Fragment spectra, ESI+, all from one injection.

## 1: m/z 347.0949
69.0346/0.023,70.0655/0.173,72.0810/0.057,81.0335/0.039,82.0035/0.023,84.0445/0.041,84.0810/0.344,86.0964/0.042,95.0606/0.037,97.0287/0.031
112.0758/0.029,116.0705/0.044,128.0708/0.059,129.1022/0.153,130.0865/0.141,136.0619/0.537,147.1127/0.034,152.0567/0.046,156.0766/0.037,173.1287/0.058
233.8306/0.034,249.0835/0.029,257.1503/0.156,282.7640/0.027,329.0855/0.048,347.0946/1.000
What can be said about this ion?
Small ions: 156.0766 C6H10N3O2+, 136.0619 C5H6N5+, 130.0865 C6H12NO2+, 129.1022 C6H13N2O+, 128.0708 C6H10NO2+, 116.0705 C5H10NO2+, 112.0758 C6H10NO+, 97.0287 C5H5O2+, 95.0606 C5H7N2+, 86.0964 C5H12N+, 84.0810 C5H10N+, 84.0445 C4H6NO+, 81.0335 C5H5O+, 72.0810 C4H10N+, 70.0655 C4H8N+. Possible markers: 136.0619 (protonated adenine), 84.0810 (lysine or pipecolate immonium), 70.0655 (proline immonium). Tentative formulas, best first: C10H15N6O8+ 0.13. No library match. Eluted at 0.3 min.

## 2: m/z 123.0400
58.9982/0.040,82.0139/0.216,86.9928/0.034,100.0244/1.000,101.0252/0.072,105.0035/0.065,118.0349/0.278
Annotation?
Probably not a sample metabolite as such: magnesium adduct ion, MgC4H7N2O+. Eluted at 0.2 min.

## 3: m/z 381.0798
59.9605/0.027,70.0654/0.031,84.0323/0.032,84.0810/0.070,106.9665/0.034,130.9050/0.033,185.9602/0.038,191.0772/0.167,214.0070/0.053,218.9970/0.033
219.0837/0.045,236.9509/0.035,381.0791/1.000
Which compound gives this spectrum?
Reads as inorganic or metal-containing ion. A better scan would help confirm this. Eluted at 0.3 min.

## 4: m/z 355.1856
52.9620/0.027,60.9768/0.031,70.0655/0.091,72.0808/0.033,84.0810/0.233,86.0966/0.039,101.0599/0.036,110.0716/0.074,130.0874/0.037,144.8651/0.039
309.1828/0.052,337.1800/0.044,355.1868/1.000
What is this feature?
Small ions: 101.0599 C5H9O2+, 86.0966 C5H12N+, 84.0810 C5H10N+, 72.0808 C4H10N+, 70.0655 C4H8N+. Possible markers: 86.0966 (leucine or isoleucine immonium), 84.0810 (lysine or pipecolate immonium), 70.0655 (proline immonium). Formula: undetermined. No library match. Eluted at 0.5 min.

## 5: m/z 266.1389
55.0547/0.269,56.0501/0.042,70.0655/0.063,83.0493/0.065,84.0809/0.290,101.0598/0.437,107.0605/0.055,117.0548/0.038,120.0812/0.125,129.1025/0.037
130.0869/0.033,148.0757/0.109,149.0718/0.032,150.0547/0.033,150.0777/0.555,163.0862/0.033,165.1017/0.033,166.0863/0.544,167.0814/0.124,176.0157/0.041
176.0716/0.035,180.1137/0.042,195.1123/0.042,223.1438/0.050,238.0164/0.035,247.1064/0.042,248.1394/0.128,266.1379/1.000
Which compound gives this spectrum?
Composition C14H20NO4+; not identified further. Eluted at 0.5 min.
Assigned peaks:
- 55.0547 = C4H7+
- 56.0501 = C3H6N+
- 70.0655 = C4H8N+
- 83.0493 = C5H7O+
- 84.0809 = C5H10N+
- 101.0598 = C5H9O2+
- 117.0548 = C5H9O3+
- 120.0812 = C8H10N+
- 130.0869 = C6H12NO2+
- 148.0757 = C9H10NO+
- 150.0547 = C8H8NO2+
- 166.0863 = C9H12NO2+
- 176.0716 = C10H10NO2+ (C4H10O2 lost)
- 266.1379 = C14H20NO4+ (precursor)

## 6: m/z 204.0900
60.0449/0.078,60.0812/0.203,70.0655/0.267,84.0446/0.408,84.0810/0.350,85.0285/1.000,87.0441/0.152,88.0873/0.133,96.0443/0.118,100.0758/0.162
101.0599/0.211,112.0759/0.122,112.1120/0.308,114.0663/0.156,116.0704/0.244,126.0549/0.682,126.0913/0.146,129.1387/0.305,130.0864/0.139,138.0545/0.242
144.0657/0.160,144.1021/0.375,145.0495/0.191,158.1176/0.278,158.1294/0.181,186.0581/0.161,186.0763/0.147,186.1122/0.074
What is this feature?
Small ions: 126.0913 C7H12NO+, 114.0663 C4H8N3O+, 112.1120 C7H14N+, 112.0759 C6H10NO+, 100.0758 C5H10NO+, 96.0443 C5H6NO+, 88.0873 C3H10N3+, 84.0810 C5H10N+, 84.0446 C4H6NO+, 70.0655 C4H8N+, 60.0812 C3H10N+, 60.0449 C2H6NO+. Possible markers: 84.0810 (lysine or pipecolate immonium), 84.0446 (glutamate or glutamine fragment), 70.0655 (proline immonium). Formula: undetermined. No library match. Eluted at 0.4 min.

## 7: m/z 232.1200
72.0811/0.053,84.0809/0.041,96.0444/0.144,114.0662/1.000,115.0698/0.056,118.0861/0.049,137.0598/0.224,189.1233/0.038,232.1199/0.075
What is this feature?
Small ions: 114.0662 C4H8N3O+, 96.0444 C5H6NO+, 72.0811 C4H10N+. Formula: undetermined. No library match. Eluted at 0.5 min.

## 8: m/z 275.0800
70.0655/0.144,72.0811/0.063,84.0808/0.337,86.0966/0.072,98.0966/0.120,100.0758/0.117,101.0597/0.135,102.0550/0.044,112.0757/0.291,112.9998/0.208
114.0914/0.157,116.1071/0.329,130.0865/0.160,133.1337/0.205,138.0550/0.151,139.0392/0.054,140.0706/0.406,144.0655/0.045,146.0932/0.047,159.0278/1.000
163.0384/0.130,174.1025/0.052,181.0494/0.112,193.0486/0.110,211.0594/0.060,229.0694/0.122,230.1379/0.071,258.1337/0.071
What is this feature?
Small ions: 140.0706 C7H10NO2+, 139.0392 C7H7O3+, 138.0550 C7H8NO2+, 130.0865 C6H12NO2+, 116.1071 C6H14NO+, 114.0914 C6H12NO+, 112.0757 C6H10NO+, 101.0597 C5H9O2+, 100.0758 C5H10NO+, 98.0966 C6H12N+, 86.0966 C5H12N+, 84.0808 C5H10N+, 72.0811 C4H10N+, 70.0655 C4H8N+. Possible markers: 84.0808 (lysine or pipecolate immonium). Formula: undetermined. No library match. Eluted at 0.5 min.

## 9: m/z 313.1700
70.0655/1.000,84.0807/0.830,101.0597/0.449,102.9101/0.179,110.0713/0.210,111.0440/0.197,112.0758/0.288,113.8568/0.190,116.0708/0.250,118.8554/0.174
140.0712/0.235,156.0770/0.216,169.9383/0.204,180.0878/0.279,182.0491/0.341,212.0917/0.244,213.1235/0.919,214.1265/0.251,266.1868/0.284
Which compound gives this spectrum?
Small ions: 156.0770 C6H10N3O2+, 140.0712 C7H10NO2+, 116.0708 C5H10NO2+, 112.0758 C6H10NO+, 111.0440 C6H7O2+, 110.0713 C5H8N3+, 101.0597 C5H9O2+, 84.0807 C5H10N+, 70.0655 C4H8N+. Possible markers: 110.0713 (histidine immonium), 84.0807 (lysine or pipecolate immonium), 70.0655 (proline immonium). Formula: undetermined. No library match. Eluted at 0.6 min.

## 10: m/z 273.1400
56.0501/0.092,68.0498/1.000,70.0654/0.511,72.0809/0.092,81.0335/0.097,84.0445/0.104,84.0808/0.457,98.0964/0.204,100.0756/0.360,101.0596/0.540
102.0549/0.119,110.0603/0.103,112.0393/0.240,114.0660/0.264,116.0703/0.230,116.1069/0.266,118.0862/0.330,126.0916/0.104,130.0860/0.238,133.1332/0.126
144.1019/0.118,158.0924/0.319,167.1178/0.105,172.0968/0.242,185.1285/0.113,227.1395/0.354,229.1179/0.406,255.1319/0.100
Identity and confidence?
Small ions: 133.1332 C6H17N2O+, 130.0860 C6H12NO2+, 126.0916 C7H12NO+, 116.1069 C6H14NO+, 116.0703 C5H10NO2+, 110.0603 C6H8NO+, 101.0596 C5H9O2+, 84.0445 C4H6NO+, 72.0809 C4H10N+, 70.0654 C4H8N+, 68.0498 C4H6N+, 56.0501 C3H6N+. Possible markers: 70.0654 (proline immonium). Formula: undetermined. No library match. Eluted at 0.5 min.

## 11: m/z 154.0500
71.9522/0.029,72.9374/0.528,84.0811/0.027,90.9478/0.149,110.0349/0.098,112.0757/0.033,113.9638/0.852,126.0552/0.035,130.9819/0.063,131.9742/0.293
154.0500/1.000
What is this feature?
Reads as inorganic or metal-containing ion. Eluted at 0.5 min.

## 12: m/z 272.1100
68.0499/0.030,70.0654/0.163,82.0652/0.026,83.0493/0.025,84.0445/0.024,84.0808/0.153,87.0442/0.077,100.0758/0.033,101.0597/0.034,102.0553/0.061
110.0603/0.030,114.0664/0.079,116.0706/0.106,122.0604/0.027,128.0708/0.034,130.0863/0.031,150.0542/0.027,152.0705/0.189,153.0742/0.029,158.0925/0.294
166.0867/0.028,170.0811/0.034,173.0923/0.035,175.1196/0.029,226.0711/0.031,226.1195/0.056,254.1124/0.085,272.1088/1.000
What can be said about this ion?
Small ions: 130.0863 C6H12NO2+, 128.0708 C6H10NO2+, 122.0604 C7H8NO+, 116.0706 C5H10NO2+, 110.0603 C6H8NO+, 102.0553 C4H8NO2+, 101.0597 C5H9O2+, 100.0758 C5H10NO+, 87.0442 C4H7O2+, 84.0808 C5H10N+, 84.0445 C4H6NO+, 83.0493 C5H7O+, 82.0652 C5H8N+, 70.0654 C4H8N+, 68.0499 C4H6N+. Possible markers: 84.0808 (lysine or pipecolate immonium), 70.0654 (proline immonium). Formula: undetermined. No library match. Eluted at 0.4 min.

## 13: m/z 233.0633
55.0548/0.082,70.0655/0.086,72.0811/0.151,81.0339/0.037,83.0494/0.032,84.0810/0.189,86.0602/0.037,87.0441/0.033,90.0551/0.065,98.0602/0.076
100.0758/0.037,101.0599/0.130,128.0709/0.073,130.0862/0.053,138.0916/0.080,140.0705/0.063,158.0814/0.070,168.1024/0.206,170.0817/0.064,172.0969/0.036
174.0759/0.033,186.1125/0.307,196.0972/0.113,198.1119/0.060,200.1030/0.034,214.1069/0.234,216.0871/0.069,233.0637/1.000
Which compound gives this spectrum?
Small ions: 140.0705 C7H10NO2+, 128.0709 C6H10NO2+, 101.0599 C5H9O2+, 98.0602 C5H8NO+, 90.0551 C3H8NO2+, 87.0441 C4H7O2+, 86.0602 C4H8NO+, 83.0494 C5H7O+, 81.0339 C5H5O+, 70.0655 C4H8N+, 55.0548 C4H7+. Possible markers: 70.0655 (proline immonium). Formula: undetermined. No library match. Eluted at 0.3 min.

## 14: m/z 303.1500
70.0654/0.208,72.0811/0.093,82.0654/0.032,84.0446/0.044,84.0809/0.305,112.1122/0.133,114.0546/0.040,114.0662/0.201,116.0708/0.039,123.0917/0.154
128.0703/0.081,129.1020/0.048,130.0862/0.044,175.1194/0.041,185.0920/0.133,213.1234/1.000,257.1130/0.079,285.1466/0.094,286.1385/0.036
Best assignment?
Small ions: 123.0917 C7H11N2+, 114.0662 C4H8N3O+, 112.1122 C7H14N+, 84.0809 C5H10N+, 72.0811 C4H10N+, 70.0654 C4H8N+. Possible markers: 84.0809 (lysine or pipecolate immonium), 70.0654 (proline immonium). Formula: undetermined. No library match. Eluted at 0.3 min.

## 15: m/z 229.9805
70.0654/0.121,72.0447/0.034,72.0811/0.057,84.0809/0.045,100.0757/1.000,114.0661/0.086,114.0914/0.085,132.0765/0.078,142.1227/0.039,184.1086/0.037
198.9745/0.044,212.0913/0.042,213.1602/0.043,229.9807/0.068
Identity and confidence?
Formula: undetermined. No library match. Eluted at 0.3 min.

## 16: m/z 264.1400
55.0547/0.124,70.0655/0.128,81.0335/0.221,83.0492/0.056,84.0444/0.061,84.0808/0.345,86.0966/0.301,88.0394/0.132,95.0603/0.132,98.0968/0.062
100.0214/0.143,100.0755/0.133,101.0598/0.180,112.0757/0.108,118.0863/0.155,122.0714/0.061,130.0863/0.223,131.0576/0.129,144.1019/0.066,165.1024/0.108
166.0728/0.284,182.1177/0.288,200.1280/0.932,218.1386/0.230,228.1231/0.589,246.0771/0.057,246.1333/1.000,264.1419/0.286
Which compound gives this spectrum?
Small ions: 112.0757 C6H10NO+, 100.0755 C5H10NO+, 86.0966 C5H12N+, 84.0808 C5H10N+, 84.0444 C4H6NO+, 83.0492 C5H7O+, 81.0335 C5H5O+, 55.0547 C4H7+. Possible markers: 86.0966 (leucine or isoleucine immonium), 84.0808 (lysine or pipecolate immonium). Formula: undetermined. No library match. Eluted at 0.4 min.

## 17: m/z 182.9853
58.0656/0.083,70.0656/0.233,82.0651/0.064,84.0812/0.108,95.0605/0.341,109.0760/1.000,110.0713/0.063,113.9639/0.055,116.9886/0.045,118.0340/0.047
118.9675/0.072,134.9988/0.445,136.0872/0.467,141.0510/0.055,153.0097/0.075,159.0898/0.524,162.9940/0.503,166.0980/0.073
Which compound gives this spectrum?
Reads as inorganic or metal-containing ion. A better scan would help confirm this. Eluted at 0.2 min.

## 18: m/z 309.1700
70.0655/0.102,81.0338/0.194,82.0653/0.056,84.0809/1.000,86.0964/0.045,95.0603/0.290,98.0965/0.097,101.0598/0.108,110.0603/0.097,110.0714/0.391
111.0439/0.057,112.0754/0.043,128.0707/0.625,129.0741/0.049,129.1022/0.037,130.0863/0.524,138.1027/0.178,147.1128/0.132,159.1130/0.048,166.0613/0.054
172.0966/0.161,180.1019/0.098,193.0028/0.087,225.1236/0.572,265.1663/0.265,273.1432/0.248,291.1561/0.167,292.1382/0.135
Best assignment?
Small ions: 147.1128 C6H15N2O2+, 138.1027 C7H12N3+, 130.0863 C6H12NO2+, 128.0707 C6H10NO2+, 111.0439 C6H7O2+, 110.0714 C5H8N3+, 110.0603 C6H8NO+, 101.0598 C5H9O2+, 98.0965 C6H12N+, 95.0603 C5H7N2+, 84.0809 C5H10N+, 82.0653 C5H8N+, 81.0338 C5H5O+, 70.0655 C4H8N+. Possible markers: 110.0714 (histidine immonium), 84.0809 (lysine or pipecolate immonium). Formula: undetermined. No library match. Eluted at 0.3 min.

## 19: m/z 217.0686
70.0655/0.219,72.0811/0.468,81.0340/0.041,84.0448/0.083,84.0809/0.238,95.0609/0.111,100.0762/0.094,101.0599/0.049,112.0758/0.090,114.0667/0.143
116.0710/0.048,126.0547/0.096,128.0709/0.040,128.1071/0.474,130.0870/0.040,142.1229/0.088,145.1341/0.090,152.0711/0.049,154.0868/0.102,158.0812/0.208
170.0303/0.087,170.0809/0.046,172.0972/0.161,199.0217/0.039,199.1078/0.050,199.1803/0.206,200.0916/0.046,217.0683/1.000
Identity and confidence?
Small ions: 152.0711 C8H10NO2+, 126.0547 C6H8NO2+, 112.0758 C6H10NO+, 101.0599 C5H9O2+, 95.0609 C5H7N2+, 84.0448 C4H6NO+, 81.0340 C5H5O+, 70.0655 C4H8N+. Possible markers: 84.0448 (glutamate or glutamine fragment), 70.0655 (proline immonium). Formula: undetermined. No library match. Eluted at 0.3 min.

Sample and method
Organism or sample type: Rattus norvegicus
Acquired on: Q Exactive
Setting: site MI
Method: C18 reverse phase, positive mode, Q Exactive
Material: cecum
Extract: 50% MeOH
Data set: CMI - SEED - Cecum Metabolomics
Repository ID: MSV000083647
